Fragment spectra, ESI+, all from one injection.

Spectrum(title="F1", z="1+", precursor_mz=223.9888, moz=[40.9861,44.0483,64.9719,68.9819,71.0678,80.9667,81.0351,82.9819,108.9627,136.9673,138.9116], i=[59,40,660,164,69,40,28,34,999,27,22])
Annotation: Likely inorganic or metal-containing ion. (p = 0.80). RT 1.0 min.

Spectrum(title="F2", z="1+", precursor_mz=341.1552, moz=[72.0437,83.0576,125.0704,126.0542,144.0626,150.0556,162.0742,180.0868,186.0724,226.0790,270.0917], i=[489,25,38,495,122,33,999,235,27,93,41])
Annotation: Ion C12H25N2O9+, likely [M+H]+ of C12H24N2O9; structure open. (p = 0.97). RT 1.0 min.
Assigned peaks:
72.0437 = C3H6NO+
126.0542 = C6H8NO2+
180.0868 = C6H14NO5+
Chance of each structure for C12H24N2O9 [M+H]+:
Glycan Chitobiose, NC1C(OC2C(CO)OC(O)C(N)C2O)OC(CO)C(O)C1O, p=30%
beta-GlcpN-(1->3)-GlcpN, NC1C(OC2C(N)C(O)OC(CO)C2O)OC(CO)C(O)C1O, p=8%
lactosediamine, NC(C=O)C(O)C(OC1OC(CO)C(O)C(O)C1N)C(O)CO, p=6%
NC1C(OC2OC(CO)C(O)C(O)C2N)OC(CO)C(O)C1O, p=4%
NC1C(OC2C(O)CC(N)(O)OC2CO)OC(CO)C(O)C1O, p=4%
none of these, p=48%

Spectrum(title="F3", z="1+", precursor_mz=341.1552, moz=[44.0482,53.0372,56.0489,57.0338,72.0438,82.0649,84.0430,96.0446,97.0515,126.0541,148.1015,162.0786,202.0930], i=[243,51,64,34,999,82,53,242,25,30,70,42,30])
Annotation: [M+H]+ of C12H24N2O9, probably Glycan Chitobiose, NC1C(OC2C(CO)OC(O)C(N)C2O)OC(CO)C(O)C1O. (p = 0.71). RT 1.0 min.
Assigned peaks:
56.0489 = C3H6N+
72.0438 = C3H6NO+
82.0649 = C5H8N+
96.0446 = C5H6NO+
Chance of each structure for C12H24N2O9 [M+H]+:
Glycan Chitobiose, NC1C(OC2C(CO)OC(O)C(N)C2O)OC(CO)C(O)C1O, p=71%
none of these, p=29%

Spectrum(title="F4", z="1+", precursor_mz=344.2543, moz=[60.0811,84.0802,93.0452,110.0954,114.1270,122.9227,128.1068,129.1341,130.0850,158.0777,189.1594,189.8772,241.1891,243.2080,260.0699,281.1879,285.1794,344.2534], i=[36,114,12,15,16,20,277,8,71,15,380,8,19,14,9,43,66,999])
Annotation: Ion formula probably C17H34N3O4+. (p = 0.59). RT 1.0 min.
Assigned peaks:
60.0811 = C3H10N+
84.0802 = C5H10N+
114.1270 = C7H16N+
128.1068 = C7H14NO+
130.0850 = C6H12NO2+
189.1594 = C9H21N2O2+
241.1891 = C13H25N2O2+
285.1794 = C14H25N2O4+ (loss of C3H9N)
344.2534 = C17H34N3O4+ precursor

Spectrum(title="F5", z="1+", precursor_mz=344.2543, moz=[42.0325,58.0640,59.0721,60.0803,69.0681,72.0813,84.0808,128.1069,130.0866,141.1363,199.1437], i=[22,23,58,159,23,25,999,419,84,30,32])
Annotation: By mass alone: 130.0866 C6H12NO2+, 84.0808 C5H10N+, 60.0803 C3H10N+. Ranked ion formulas (unconfirmed): C17H34N3O4+, score 0.50. RT 1.0 min.

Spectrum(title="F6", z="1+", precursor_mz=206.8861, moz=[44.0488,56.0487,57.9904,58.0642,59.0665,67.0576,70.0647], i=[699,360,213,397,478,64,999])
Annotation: Unknown. RT 1.0 min.

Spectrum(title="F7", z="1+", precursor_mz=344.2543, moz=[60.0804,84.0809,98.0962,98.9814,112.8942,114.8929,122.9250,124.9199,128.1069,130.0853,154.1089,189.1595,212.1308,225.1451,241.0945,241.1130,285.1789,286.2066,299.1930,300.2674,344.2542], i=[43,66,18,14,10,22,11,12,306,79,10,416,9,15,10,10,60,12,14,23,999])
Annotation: Ion formula probably C17H34N3O4+. (p = 0.59). RT 1.1 min.
Assigned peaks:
60.0804 = C3H10N+
84.0809 = C5H10N+
98.0962 = C6H12N+
128.1069 = C7H14NO+
130.0853 = C6H12NO2+
189.1595 = C9H21N2O2+
285.1789 = C14H25N2O4+ (loss of C3H9N)
344.2542 = C17H34N3O4+ precursor

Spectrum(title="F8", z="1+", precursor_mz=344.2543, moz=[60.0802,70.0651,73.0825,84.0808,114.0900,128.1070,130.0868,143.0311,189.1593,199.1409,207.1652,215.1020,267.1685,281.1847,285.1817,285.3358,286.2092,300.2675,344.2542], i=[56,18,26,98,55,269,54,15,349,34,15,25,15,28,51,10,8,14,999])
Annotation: Ion formula probably C17H34N3O4+. (p = 0.59). RT 1.1 min.
Assigned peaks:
60.0802 = C3H10N+
70.0651 = C4H8N+
84.0808 = C5H10N+
128.1070 = C7H14NO+
130.0868 = C6H12NO2+
189.1593 = C9H21N2O2+
215.1020 = C9H15N2O4+
267.1685 = C14H23N2O3+ (loss of C3H11NO)
281.1847 = C15H25N2O3+ (loss of C2H9NO)
285.1817 = C14H25N2O4+ (loss of C3H9N)
344.2542 = C17H34N3O4+ precursor

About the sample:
Source: Penicillium atrosanguineum
MS platform: 6545 Q-TOF LC/MS
Preparation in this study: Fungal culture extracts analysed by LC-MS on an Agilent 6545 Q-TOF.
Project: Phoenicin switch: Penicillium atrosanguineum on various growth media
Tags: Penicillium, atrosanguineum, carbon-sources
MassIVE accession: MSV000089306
